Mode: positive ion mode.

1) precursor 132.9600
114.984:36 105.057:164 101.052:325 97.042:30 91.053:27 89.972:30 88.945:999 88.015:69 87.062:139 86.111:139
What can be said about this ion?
Reads as inorganic or metal-containing ion. A better scan would help confirm this. (p = 0.78). Observed at 8.7 min.

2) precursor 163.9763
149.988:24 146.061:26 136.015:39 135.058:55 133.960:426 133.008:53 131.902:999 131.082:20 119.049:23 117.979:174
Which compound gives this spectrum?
Reads as inorganic or metal-containing ion. A better scan would help confirm this. (p = 0.78). Observed at 8.7 min.

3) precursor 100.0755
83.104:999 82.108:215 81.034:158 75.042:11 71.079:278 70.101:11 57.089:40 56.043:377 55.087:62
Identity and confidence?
Best ion formula, uncertain: C5H10NO+. Some main peaks are unassigned, so the spectrum may be mixed. Observed at 8.7 min.

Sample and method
Species: Homo sapiens
MS platform: LTQ Orbitrap Velos (Thermo Scientific)
Material: maternal plasma
Study: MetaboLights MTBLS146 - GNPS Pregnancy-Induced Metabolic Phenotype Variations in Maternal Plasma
Tags: Homo sapiens
